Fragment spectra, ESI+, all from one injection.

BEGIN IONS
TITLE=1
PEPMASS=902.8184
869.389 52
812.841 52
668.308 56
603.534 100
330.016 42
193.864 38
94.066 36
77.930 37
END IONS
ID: The ion is C57H108NO6+.

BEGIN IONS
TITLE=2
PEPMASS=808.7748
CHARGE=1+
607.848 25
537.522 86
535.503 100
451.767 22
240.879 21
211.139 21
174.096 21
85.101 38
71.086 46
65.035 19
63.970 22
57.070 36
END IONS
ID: The ion is C51H102NO5+. A better scan would help confirm this.

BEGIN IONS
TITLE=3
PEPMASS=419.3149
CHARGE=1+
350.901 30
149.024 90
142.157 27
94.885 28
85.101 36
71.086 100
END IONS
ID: Best ion formula, uncertain: C26H43O4+. The call may need more than this one scan.
Chance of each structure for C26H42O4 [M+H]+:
- Diisononyl phthalate, CC(C)CCCCCCOC(=O)c1ccccc1C(=O)OCCCCCCC(C)C 0.22
- Maxacalcitol, C=C1C(=CC=C2CCCC3(C)C2CCC3C(C)OCCC(C)(C)O)CC(O)CC1O 0.17
- Bis(3,5,5-trimethylhexyl) phthalate, CC(CCOC(=O)c1ccccc1C(=O)OCCC(C)CC(C)(C)C)CC(C)(C)C 0.06
- Dinonyl phthalate, CCCCCCCCCOC(=O)c1ccccc1C(=O)OCCCCCCCCC 0.05
- CC(C)CCCCCCCOC(=O)c1ccccc1C(=O)OCCCCCC(C)C 0.03
- none of these 0.47
Peaks:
- m/z 71.086 C5H11+
- m/z 85.101 C6H13+
- m/z 149.024 C8H5O3+

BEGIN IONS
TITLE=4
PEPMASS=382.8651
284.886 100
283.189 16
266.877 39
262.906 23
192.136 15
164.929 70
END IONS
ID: Likely inorganic or metal-containing ion.

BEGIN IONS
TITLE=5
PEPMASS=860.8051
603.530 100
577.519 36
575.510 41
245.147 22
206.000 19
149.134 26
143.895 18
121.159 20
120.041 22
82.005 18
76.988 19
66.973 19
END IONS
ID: C55H106NO5+; most likely C55H102O5 as [M+NH4]+. No structure assigned. Likely class: Glycerolipids.
Peaks:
- m/z 76.988 CHO4+
- m/z 82.005 C4H2O2+•
- m/z 577.519 C37H69O4+
- m/z 603.530 C39H71O4+

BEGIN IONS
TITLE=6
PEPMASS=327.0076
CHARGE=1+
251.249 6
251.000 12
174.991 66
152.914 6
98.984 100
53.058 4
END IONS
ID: Best ion formula, uncertain: C9H19Cl3O4P+.
Chance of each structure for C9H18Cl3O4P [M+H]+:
- Tris(2-chloropropyl) phosphate, CC(Cl)COP(=O)(OCC(C)Cl)OCC(C)Cl 0.39
- Tris(1-chloro-2-propyl)phosphate, CC(CCl)OP(=O)(OC(C)CCl)OC(C)CCl 0.17
- bis(1-chloropropan-2-yl) 2-chloropropyl phosphate, CC(Cl)COP(=O)(OC(C)CCl)OC(C)CCl 0.06
- 1-chloropropan-2-yl bis(2-chloropropyl) phosphate, CC(Cl)COP(=O)(OCC(C)Cl)OC(C)CCl 0.04
- Tris(3-chloropropyl) phosphate, O=P(OCCCCl)(OCCCCl)OCCCCl 0.04
- none of these 0.30

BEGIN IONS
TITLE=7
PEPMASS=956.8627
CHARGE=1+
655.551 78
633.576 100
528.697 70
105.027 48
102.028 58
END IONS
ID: Best ion formula, uncertain: C61H114NO6+.

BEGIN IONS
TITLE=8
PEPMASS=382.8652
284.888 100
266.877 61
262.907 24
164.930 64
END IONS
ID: Likely inorganic or metal-containing ion.

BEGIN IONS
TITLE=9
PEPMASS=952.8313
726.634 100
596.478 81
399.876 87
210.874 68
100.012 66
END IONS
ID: The ion is C61H110NO6+. Some main peaks are unassigned, so the spectrum may be mixed.

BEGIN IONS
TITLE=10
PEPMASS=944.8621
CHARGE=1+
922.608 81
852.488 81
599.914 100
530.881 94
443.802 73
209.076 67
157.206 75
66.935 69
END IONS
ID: Best ion formula, uncertain: C60H114NO6+. Some main peaks are unassigned, so the spectrum may be mixed.

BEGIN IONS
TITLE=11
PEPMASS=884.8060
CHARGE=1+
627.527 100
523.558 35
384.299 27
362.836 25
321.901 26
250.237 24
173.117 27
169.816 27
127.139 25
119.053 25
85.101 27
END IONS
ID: Best ion formula, uncertain: C57H106NO5+. Another ion of the same compound would help confirm this.

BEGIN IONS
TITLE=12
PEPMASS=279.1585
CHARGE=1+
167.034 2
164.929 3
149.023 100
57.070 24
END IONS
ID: [M+H]+ of C16H22O4; a weak lead is Dibutyl phthalate, CCCCOC(=O)c1ccccc1C(=O)OCCCC or something close to it. Likely class: Benzene and substituted derivatives.
Chance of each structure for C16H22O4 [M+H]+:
- Dibutyl phthalate, CCCCOC(=O)c1ccccc1C(=O)OCCCC 0.55
- Diisobutyl phthalate, CC(C)COC(=O)c1ccccc1C(=O)OCC(C)C 0.11
- none of these 0.34
Peaks:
- m/z 57.070 C4H9+
- m/z 149.023 C8H5O3+ loss of C8H18O

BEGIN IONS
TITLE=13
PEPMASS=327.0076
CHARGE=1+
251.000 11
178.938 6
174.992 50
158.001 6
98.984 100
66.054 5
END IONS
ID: Best ion formula, uncertain: C9H19Cl3O4P+.
Chance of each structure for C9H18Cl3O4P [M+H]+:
- Tris(2-chloropropyl) phosphate, CC(Cl)COP(=O)(OCC(C)Cl)OCC(C)Cl 0.39
- Tris(1-chloro-2-propyl)phosphate, CC(CCl)OP(=O)(OC(C)CCl)OC(C)CCl 0.17
- bis(1-chloropropan-2-yl) 2-chloropropyl phosphate, CC(Cl)COP(=O)(OC(C)CCl)OC(C)CCl 0.06
- 1-chloropropan-2-yl bis(2-chloropropyl) phosphate, CC(Cl)COP(=O)(OCC(C)Cl)OC(C)CCl 0.04
- Tris(3-chloropropyl) phosphate, O=P(OCCCCl)(OCCCCl)OCCCCl 0.04
- none of these 0.30

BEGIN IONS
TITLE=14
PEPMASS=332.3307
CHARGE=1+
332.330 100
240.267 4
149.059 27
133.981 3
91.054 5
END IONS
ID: The ion is C23H42N+.

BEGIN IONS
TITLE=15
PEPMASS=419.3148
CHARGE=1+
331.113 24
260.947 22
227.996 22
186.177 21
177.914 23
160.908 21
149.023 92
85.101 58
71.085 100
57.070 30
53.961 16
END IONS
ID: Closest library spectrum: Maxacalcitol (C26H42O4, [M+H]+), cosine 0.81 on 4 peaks; too weak to name it. Formula candidates: C26H43O4+ (score 0.69, explains 50%). Top candidate: [M+H]+ of C26H42O4. Under C26H43O4+: main product ions: 149.023 C8H5O3+, 85.101 C6H13+, 71.085 C5H11+, 57.070 C4H9+.

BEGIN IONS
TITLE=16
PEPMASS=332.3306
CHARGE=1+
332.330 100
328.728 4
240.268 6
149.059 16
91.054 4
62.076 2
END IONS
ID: The ion is C23H42N+.

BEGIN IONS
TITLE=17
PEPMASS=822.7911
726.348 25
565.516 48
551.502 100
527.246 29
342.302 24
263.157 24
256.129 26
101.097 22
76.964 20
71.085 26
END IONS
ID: C52H104NO5+; most likely C52H100O5 as [M+NH4]+. No structure assigned.
Chance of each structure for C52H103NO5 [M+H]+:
- CCCCCCCCC(CCCCCCCC)OC(=O)CCCCCCCN(CCO)CCCCCCCC(=O)OC(CCCCCCCC)CCCCCCCC 0.11
- none of these 0.89
Peaks:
- m/z 71.085 C5H11+
- m/z 551.502 C35H67O4+
- m/z 565.516 C36H69O4+

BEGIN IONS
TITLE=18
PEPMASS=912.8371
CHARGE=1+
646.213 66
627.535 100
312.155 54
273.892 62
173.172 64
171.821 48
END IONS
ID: Best ion formula, uncertain: C59H110NO5+. Another ion of the same compound would help confirm this. Some main peaks are unassigned, so the spectrum may be mixed.

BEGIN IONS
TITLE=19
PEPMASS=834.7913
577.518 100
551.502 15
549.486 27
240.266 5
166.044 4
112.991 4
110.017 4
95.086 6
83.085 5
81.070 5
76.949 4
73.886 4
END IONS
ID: Best ion formula, uncertain: C53H104NO5+.
Peaks:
- m/z 81.070 C6H9+
- m/z 83.085 C6H11+
- m/z 95.086 C7H11+
- m/z 549.486 C35H65O4+
- m/z 551.502 C35H67O4+
- m/z 577.518 C37H69O4+

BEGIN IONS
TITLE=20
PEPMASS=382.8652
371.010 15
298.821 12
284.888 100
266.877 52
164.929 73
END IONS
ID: Likely inorganic or metal-containing ion.

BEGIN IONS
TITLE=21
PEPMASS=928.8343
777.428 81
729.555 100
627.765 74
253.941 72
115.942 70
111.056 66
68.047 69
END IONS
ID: Best ion formula, uncertain: C59H110NO6+. Some main peaks are unassigned, so the spectrum may be mixed.

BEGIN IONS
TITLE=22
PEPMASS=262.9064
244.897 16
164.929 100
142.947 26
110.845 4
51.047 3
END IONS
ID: Likely inorganic or metal-containing ion.

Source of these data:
Organism: Homo sapiens
MS platform: Thermo Q Exactive Orbitrap
Material: prostate cancer cells
Extract: butanol-methanol 1:1
Genotype: THEM6 overexpression
Strain: CWR22res
Sample metadata: chromatography: Reversed phase; Acquity CSH C18 (100 x 2.1mm, 1.7um); condition: CWR22res_T6_OE
Project: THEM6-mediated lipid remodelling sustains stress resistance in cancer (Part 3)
